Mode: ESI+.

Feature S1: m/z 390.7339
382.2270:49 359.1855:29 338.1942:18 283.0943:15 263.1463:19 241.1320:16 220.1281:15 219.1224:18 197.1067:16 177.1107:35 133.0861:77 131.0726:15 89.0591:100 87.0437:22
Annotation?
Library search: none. No formula scored well. Small ions: 133.0861 C6H13O3+, 89.0591 C4H9O2+, 87.0437 C4H7O2+. Possible markers: 133.0861 (polyethylene glycol unit), 89.0591 (polyethylene glycol unit). Elutes at 3.1 min.

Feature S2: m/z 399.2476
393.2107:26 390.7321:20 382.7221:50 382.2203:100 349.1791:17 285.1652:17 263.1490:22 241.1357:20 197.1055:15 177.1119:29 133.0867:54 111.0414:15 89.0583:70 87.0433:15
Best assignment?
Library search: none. No formula scored well. Losses from the precursor: NH3 to 382.2203. Small ions: 87.0433 C4H7O2+. Elutes at 3.1 min.

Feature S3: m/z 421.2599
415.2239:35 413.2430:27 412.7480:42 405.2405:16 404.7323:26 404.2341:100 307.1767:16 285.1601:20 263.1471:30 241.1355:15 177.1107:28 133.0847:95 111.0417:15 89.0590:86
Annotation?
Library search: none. No formula scored well. Losses from the precursor: NH3 to 404.2341. Small ions: 89.0590 C4H9O2+. Possible markers: 89.0590 (polyethylene glycol unit). Elutes at 3.2 min.

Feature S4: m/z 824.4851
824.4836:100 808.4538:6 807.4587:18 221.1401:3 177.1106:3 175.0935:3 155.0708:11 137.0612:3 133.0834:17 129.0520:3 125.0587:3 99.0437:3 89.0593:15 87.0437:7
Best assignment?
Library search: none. No formula scored well. Losses from the precursor: NH3 to 807.4587. Small ions: 155.0708 C8H11O3+, 89.0593 C4H9O2+, 87.0437 C4H7O2+. Possible markers: 89.0593 (polyethylene glycol unit). Elutes at 3.2 min.

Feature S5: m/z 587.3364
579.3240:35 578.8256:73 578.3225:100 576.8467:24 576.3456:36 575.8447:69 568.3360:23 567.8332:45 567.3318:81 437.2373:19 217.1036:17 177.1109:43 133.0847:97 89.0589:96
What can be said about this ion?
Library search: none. No formula scored well. Losses from the precursor: HF to 567.3318. Small ions: 89.0589 C4H9O2+. Possible markers: 89.0589 (polyethylene glycol unit). Elutes at 3.3 min.

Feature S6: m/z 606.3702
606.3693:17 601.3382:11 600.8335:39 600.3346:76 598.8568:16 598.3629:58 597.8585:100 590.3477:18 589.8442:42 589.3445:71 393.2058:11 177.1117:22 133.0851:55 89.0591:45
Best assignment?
Tentative composition C26H56NO14+. This scan alone may not settle the call. Much of the strong signal is not assigned to this ion. Elutes at 3.3 min.

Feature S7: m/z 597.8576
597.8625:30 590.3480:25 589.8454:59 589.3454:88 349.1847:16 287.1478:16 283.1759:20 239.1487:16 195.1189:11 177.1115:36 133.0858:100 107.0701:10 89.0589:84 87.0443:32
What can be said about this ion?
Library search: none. No formula scored well. Small ions: 107.0701 C4H11O3+, 89.0589 C4H9O2+, 87.0443 C4H7O2+. Possible markers: 89.0589 (polyethylene glycol unit). Elutes at 3.3 min.

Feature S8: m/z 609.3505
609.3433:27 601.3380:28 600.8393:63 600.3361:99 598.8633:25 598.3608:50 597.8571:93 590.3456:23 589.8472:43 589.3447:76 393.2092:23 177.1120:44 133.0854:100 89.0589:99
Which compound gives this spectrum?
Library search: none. No formula scored well. Losses from the precursor: HF to 589.3447. Small ions: 89.0589 C4H9O2+. Possible markers: 89.0589 (polyethylene glycol unit). Elutes at 3.3 min.

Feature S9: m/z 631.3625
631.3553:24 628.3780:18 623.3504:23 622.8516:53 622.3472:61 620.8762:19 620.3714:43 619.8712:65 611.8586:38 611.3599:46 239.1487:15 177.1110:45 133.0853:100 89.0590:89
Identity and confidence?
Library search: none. No formula scored well. Small ions: 89.0590 C4H9O2+. Possible markers: 89.0590 (polyethylene glycol unit). Elutes at 3.4 min.

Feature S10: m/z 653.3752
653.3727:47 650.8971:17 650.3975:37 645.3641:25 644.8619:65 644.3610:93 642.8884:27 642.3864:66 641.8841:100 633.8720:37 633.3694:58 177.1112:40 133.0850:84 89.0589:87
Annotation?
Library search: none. No formula scored well. Losses from the precursor: HF to 633.3694. Small ions: 89.0589 C4H9O2+. Possible markers: 89.0589 (polyethylene glycol unit). Elutes at 3.4 min.

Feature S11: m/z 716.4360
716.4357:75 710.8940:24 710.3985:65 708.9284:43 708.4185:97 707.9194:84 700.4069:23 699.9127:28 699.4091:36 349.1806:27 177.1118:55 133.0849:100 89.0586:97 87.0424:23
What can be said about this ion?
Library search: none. No formula scored well. Losses from the precursor: NH3 to 699.4091. Small ions: 89.0586 C4H9O2+. Possible markers: 89.0586 (polyethylene glycol unit). Elutes at 3.4 min.

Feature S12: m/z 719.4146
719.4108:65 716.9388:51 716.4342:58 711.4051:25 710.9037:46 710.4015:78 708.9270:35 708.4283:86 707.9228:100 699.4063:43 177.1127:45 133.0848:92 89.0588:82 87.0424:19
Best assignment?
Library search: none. No formula scored well. Losses from the precursor: HF to 699.4063. Small ions: 89.0588 C4H9O2+. Possible markers: 89.0588 (polyethylene glycol unit). Elutes at 3.5 min.

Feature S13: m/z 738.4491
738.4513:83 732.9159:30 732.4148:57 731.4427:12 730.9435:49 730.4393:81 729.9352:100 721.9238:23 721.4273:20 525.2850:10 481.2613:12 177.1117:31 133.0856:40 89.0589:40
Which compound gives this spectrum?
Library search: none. No formula scored well. Small ions: 89.0589 C4H9O2+. Possible markers: 89.0589 (polyethylene glycol unit). Elutes at 3.5 min.

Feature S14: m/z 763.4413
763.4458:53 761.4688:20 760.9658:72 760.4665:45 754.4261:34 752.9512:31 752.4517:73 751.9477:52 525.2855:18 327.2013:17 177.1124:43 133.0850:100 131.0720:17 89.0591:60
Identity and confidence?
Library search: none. No formula scored well. Small ions: 89.0591 C4H9O2+. Possible markers: 89.0591 (polyethylene glycol unit). Elutes at 3.5 min.

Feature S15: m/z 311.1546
311.1547:100 293.1450:7[C19H18FN2+ (H2O lost)] 280.1129:3[C18H15FNO+ (CH5N lost)] 263.1057:7 262.1010:24[C18H13FN+ (CH7NO lost)] 247.0776:4[C17H10FN+•] 246.0724:3 234.0704:12[C16H9FN+ (C3H11NO lost)] 227.0737:3 222.0710:4[C15H9FN+ (C4H11NO lost)] 221.0642:4[C15H8FN+•] 116.0470:3 110.0474:4 109.0435:27
Best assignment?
[M+H]+ of C19H19FN2O: N-desmethyl-citalopram, CNCCCC1(c2ccc(F)cc2)OCc2cc(C#N)ccc21. Likely class: Benzene and substituted derivatives. Confidence 0.90. Elutes at 3.7 min.
Chance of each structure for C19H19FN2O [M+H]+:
0.90 N-desmethyl-citalopram, CNCCCC1(c2ccc(F)cc2)OCc2cc(C#N)ccc21
0.10 something else

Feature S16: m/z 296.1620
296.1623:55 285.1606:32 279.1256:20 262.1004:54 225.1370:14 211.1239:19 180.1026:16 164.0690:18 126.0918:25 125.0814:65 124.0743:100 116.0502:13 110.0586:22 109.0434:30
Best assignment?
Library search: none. No formula scored well. Small ions: 126.0918 C7H12NO+, 125.0814 C5H9N4+, 116.0502 C8H6N+. Elutes at 3.7 min.

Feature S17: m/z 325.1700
325.1710:100[C20H22FN2O+ (precursor)] 280.1108:6[C18H15FNO+ (C2H7N lost)] 263.1028:4 262.1023:29[C18H13FN+ (C2H9NO lost)] 247.0824:5 246.0716:6 238.0628:3 235.0758:3 234.0715:11 227.0713:4 221.0623:5[C15H8FN+•] 124.0754:3[C7H10NO+] 110.0475:3 109.0438:22[C7H6F+]
What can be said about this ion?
[M+H]+ of C20H21FN2O; best candidate, uncertain: Citalopram, CN(C)CCCC1(c2ccc(F)cc2)OCc2cc(C#N)ccc21. This scan alone may not settle the call. Confidence 0.56. Elutes at 3.7 min.
Chance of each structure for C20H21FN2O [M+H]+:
0.56 Citalopram, CN(C)CCCC1(c2ccc(F)cc2)OCc2cc(C#N)ccc21
0.44 something else

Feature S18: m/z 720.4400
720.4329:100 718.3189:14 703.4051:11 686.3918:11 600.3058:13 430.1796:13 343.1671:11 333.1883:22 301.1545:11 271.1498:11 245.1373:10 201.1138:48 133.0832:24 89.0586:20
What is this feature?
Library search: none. No formula scored well. Small ions: 89.0586 C4H9O2+. Possible markers: 89.0586 (polyethylene glycol unit). Elutes at 3.8 min.

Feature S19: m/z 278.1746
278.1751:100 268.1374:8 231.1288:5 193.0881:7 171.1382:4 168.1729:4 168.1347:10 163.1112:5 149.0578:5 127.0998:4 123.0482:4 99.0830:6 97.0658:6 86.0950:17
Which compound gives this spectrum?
Likely formula C16H23NO3 ([M+H]+, ion C16H24NO3+). Elutes at 3.8 min.

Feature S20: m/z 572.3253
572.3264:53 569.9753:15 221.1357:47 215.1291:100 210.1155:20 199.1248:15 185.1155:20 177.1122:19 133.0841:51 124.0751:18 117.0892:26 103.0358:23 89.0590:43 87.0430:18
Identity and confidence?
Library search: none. No formula scored well. Small ions: 89.0590 C4H9O2+, 87.0430 C4H7O2+. Possible markers: 89.0590 (polyethylene glycol unit). Elutes at 3.9 min.

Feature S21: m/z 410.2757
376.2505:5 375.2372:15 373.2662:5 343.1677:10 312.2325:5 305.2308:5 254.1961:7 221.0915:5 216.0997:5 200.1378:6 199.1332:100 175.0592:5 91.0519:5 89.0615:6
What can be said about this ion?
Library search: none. No formula scored well. Losses from the precursor: H2O + NH3 to 375.2372. Elutes at 3.9 min.

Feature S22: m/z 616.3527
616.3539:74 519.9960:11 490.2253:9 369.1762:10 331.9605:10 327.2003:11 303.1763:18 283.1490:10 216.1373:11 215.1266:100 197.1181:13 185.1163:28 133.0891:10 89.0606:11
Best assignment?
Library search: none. No formula scored well. Small ions: 89.0606 C4H9O2+. Elutes at 3.9 min.

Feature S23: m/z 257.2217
257.2215:100[C14H29N2O2+ (precursor)] 241.1411:5 233.1512:4 225.0861:5 224.0781:4 202.1514:4 198.1837:22[C12H24NO+ (C2H5NO lost)] 179.1028:5 143.0515:3 133.0840:4 131.1159:53 116.0004:5 114.0904:57[C6H12NO+] 81.0671:6
Best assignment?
Tentative composition C14H29N2O2+. This scan alone may not settle the call. Confidence 0.58. Elutes at 3.9 min.

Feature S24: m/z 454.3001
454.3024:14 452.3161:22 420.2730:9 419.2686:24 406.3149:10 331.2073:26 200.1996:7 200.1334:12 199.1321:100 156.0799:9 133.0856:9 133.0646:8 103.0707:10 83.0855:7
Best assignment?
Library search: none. Formula candidates: C21H44NO9+, score 0.18. Small ions: 156.0799 C11H10N+, 83.0855 C6H11+. Elutes at 4.0 min.

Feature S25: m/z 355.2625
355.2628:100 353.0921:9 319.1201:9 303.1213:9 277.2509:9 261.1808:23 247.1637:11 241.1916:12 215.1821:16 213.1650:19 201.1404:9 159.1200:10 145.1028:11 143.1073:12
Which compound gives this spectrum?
Tentative composition C24H35O2+. Elutes at 4.0 min.

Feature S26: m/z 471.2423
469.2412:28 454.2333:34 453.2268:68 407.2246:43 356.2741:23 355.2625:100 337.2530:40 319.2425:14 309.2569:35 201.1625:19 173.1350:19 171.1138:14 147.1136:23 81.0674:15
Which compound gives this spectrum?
Tentative composition C24H39O7S+. Much of the strong signal is not assigned to this ion. Elutes at 4.1 min.

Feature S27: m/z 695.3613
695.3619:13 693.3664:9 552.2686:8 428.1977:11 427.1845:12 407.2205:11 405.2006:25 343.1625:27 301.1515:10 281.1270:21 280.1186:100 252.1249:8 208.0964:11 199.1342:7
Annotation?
Tentative composition C31H60KO14+. This ion alone may not settle the call. Much of the strong signal is not assigned to this ion. Elutes at 4.1 min.

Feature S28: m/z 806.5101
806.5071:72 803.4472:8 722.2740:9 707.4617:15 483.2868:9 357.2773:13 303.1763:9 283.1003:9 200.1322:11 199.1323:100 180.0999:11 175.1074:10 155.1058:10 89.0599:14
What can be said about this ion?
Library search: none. No formula scored well. Small ions: 89.0599 C4H9O2+. Elutes at 4.3 min.

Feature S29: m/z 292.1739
290.2580:9 271.1910:6 269.8081:11 224.9447:6 217.1313:6 216.1311:21 215.1290:96 168.0995:7 168.0184:8 166.0877:8 155.1060:39[C9H15O2+] 153.1272:12[C10H17O+] 96.0874:8 95.0858:100[C7H11+]
Best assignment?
Tentative composition C13H26NO6+. This ion alone may not settle the call. Confidence 0.68. Elutes at 4.3 min.

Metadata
Organism: Homo sapiens
Instrument: maXis
Study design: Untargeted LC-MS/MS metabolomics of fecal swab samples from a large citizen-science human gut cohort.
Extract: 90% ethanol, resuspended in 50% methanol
Material: feces
Clinical group: healthy
Dataset: AmericanGut3K dataset
MassIVE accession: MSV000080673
